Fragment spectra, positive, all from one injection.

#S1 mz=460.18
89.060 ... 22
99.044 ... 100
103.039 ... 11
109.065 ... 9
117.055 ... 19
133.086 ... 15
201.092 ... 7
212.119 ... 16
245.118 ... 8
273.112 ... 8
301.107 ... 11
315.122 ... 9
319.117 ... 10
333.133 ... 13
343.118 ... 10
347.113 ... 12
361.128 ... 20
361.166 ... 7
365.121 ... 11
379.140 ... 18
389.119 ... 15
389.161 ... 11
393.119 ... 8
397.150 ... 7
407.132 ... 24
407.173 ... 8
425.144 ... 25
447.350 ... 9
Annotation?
Fragments with one fitting formula: 133.086 C6H13O3+, 117.055 C5H9O3+, 109.065 C7H9O+, 103.039 C4H7O3+, 99.044 C5H7O2+, 89.060 C4H9O2+. Formula: undetermined. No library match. It comes off at 4.1 min.

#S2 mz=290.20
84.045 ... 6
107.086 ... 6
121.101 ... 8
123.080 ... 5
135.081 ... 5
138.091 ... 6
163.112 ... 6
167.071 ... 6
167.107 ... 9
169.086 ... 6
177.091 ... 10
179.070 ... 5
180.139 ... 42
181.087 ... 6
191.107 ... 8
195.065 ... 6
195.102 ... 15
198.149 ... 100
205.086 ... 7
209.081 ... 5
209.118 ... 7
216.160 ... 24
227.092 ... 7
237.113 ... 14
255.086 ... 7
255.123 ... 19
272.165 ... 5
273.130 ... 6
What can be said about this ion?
Fragments with one fitting formula: 84.045 C4H6NO+. Formula: undetermined. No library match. It comes off at 4.1 min.

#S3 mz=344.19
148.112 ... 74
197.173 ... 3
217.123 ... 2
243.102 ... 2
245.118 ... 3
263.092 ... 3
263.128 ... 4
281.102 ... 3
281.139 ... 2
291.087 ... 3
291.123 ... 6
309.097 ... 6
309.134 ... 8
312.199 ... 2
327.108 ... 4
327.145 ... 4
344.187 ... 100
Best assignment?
Fragments with one fitting formula: 148.112 C10H14N+. Formula: undetermined. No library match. It comes off at 4.2 min.

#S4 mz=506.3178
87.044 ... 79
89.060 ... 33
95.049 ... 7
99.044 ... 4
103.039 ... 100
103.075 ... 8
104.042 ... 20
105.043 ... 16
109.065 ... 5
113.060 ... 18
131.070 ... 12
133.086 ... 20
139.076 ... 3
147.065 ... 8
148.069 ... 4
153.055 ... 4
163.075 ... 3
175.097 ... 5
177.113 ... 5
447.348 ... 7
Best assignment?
Fragments with one fitting formula: 133.086 C6H13O3+, 131.070 C6H11O3+, 113.060 C6H9O2+, 103.075 C5H11O2+, 103.039 C4H7O3+, 95.049 C6H7O+, 89.060 C4H9O2+, 87.044 C4H7O2+. Formula: undetermined. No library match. It comes off at 4.2 min.

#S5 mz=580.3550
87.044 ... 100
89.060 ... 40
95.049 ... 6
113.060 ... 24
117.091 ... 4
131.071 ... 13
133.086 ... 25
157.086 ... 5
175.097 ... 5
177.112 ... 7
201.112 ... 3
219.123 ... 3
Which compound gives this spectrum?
Fragments with one fitting formula: 157.086 C8H13O3+, 133.086 C6H13O3+, 131.071 C6H11O3+, 113.060 C6H9O2+, 95.049 C6H7O+, 89.060 C4H9O2+, 87.044 C4H7O2+. Formula: undetermined. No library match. It comes off at 4.2 min.

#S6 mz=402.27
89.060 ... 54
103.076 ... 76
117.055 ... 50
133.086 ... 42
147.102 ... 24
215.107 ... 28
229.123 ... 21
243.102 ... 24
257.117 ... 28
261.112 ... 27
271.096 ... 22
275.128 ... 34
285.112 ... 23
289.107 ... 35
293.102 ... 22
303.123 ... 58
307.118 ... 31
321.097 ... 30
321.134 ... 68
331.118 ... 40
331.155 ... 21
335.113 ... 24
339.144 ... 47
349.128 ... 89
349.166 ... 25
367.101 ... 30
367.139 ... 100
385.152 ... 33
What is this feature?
Fragments with one fitting formula: 147.102 C7H15O3+, 133.086 C6H13O3+, 117.055 C5H9O3+, 103.076 C5H11O2+, 89.060 C4H9O2+. Formula: undetermined. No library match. It comes off at 4.2 min.

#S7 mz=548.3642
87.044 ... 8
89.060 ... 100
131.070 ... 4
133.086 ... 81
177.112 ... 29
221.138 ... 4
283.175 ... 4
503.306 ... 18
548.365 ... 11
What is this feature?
Fragments with one fitting formula: 133.086 C6H13O3+, 89.060 C4H9O2+, 87.044 C4H7O2+. Formula: undetermined. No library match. It comes off at 4.3 min.

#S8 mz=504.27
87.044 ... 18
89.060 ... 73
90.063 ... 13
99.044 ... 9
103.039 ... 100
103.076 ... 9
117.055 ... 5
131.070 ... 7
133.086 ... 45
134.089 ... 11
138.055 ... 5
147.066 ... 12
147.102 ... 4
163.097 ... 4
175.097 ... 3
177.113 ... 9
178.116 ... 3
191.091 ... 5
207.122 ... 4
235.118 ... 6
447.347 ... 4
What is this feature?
Fragments with one fitting formula: 147.066 C6H11O4+, 133.086 C6H13O3+, 131.070 C6H11O3+, 117.055 C5H9O3+, 103.076 C5H11O2+, 103.039 C4H7O3+, 99.044 C5H7O2+, 89.060 C4H9O2+, 87.044 C4H7O2+. Formula: undetermined. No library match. It comes off at 4.3 min.

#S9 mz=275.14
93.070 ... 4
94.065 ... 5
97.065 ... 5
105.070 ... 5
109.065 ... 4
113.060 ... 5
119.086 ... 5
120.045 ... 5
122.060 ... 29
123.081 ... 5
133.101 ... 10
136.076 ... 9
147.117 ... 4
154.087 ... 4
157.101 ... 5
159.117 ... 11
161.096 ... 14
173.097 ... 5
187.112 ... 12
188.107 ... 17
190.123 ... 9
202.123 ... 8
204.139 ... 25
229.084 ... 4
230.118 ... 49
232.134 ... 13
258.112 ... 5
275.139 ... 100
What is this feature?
Fragments with one fitting formula: 159.117 C12H15+, 157.101 C12H13+, 154.087 C8H12NO2+, 147.117 C11H15+, 136.076 C8H10NO+, 133.101 C10H13+, 123.081 C8H11O+, 122.060 C7H8NO+, 119.086 C9H11+, 113.060 C6H9O2+, 109.065 C7H9O+, 105.070 C8H9+, 97.065 C6H9O+, 94.065 C6H8N+, 93.070 C7H9+. Formula: undetermined. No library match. It comes off at 4.3 min.

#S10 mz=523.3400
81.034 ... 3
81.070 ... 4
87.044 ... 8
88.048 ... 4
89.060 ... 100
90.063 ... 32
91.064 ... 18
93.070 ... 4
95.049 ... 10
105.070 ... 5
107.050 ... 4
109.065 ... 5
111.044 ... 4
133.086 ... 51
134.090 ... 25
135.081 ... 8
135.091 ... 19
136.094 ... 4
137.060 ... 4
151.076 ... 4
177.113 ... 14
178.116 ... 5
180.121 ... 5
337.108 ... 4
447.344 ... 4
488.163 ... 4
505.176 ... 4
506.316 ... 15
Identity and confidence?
Fragments with one fitting formula: 135.081 C9H11O+, 133.086 C6H13O3+, 109.065 C7H9O+, 95.049 C6H7O+, 89.060 C4H9O2+, 87.044 C4H7O2+. Formula: undetermined. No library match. It comes off at 4.3 min.

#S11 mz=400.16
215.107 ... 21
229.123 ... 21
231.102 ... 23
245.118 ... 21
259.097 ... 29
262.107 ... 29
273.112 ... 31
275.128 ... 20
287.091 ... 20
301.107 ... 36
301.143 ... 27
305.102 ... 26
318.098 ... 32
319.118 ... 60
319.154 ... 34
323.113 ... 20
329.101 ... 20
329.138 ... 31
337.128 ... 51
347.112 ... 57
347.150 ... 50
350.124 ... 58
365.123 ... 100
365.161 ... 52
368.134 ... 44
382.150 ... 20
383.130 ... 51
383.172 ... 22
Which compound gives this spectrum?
Formula: undetermined. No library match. It comes off at 4.3 min.

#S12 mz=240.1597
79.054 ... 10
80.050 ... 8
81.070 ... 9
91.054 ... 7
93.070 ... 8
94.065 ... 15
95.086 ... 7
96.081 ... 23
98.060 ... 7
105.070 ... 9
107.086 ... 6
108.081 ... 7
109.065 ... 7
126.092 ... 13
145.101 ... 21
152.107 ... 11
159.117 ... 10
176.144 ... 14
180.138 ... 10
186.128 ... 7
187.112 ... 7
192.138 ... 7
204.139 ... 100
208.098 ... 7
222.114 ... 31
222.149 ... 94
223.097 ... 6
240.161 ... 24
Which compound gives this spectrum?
Fragments with one fitting formula: 152.107 C9H14NO+, 126.092 C7H12NO+, 109.065 C7H9O+, 108.081 C7H10N+, 107.086 C8H11+, 105.070 C8H9+, 98.060 C5H8NO+, 96.081 C6H10N+, 95.086 C7H11+, 94.065 C6H8N+, 93.070 C7H9+, 91.054 C7H7+, 81.070 C6H9+, 80.050 C5H6N+, 79.054 C6H7+. Formula: undetermined. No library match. It comes off at 4.3 min.

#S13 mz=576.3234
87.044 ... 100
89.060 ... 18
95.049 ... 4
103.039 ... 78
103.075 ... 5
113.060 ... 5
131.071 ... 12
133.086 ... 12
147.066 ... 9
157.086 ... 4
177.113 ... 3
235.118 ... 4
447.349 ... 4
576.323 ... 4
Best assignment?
Fragments with one fitting formula: 147.066 C6H11O4+, 133.086 C6H13O3+, 131.071 C6H11O3+, 113.060 C6H9O2+, 103.075 C5H11O2+, 103.039 C4H7O3+, 89.060 C4H9O2+, 87.044 C4H7O2+. Formula: undetermined. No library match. It comes off at 4.3 min.

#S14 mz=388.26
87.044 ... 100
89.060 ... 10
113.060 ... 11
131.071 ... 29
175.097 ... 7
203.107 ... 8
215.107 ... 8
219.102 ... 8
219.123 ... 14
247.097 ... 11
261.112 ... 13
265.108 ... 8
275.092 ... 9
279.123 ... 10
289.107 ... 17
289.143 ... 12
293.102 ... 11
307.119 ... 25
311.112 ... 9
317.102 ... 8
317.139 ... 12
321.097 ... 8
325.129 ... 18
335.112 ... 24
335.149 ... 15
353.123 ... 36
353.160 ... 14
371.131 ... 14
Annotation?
Fragments with one fitting formula: 131.071 C6H11O3+, 113.060 C6H9O2+, 89.060 C4H9O2+, 87.044 C4H7O2+. Formula: undetermined. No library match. It comes off at 4.3 min.

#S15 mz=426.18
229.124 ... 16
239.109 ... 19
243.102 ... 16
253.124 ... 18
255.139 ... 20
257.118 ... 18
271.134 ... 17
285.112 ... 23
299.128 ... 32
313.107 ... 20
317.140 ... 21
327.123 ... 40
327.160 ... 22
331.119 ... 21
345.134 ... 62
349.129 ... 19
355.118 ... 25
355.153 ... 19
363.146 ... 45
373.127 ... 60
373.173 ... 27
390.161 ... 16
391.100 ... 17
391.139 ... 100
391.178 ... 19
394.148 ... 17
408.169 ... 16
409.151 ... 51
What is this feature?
Formula: undetermined. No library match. It comes off at 4.3 min.

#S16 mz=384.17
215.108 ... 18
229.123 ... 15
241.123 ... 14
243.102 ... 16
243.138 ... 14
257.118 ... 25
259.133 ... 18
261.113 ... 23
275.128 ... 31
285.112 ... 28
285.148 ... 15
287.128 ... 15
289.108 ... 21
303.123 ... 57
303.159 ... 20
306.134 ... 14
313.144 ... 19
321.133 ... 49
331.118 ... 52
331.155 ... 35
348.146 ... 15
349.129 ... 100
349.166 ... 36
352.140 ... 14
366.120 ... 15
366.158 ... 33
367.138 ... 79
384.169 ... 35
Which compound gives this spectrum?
Likely metal adduct ion. It comes off at 4.3 min.

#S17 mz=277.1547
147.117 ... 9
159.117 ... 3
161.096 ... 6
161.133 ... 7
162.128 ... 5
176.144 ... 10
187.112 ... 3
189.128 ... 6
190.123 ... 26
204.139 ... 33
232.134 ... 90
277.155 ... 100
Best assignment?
Fragments with one fitting formula: 162.128 C11H16N+, 161.133 C12H17+, 147.117 C11H15+. Formula: undetermined. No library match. It comes off at 4.3 min.

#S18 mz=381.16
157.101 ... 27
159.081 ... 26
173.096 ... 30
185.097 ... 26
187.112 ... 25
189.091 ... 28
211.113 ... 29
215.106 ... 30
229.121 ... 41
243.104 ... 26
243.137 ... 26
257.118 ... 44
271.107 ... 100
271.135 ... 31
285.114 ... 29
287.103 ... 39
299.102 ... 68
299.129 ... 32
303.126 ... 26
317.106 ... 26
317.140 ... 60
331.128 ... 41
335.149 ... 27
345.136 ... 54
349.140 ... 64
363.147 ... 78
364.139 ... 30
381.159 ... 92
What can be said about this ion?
Fragments with one fitting formula: 157.101 C12H13+. Formula: undetermined. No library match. It comes off at 4.3 min.

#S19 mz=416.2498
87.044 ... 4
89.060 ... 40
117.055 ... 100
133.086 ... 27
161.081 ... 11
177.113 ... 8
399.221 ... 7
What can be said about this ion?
Fragments with one fitting formula: 161.081 C7H13O4+, 133.086 C6H13O3+, 117.055 C5H9O3+, 89.060 C4H9O2+. Formula: undetermined. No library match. It comes off at 4.3 min.

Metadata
Source given for the study: environmental samples
Mass spectrometer: Q Exactive
Study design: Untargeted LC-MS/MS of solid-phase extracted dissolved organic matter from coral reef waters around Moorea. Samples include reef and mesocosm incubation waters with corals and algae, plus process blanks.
Material: reef seawater dissolved organic matter (PPL extract)
Extract: solid-phase extraction (PPL)
Setting: coral reef, Moorea
Data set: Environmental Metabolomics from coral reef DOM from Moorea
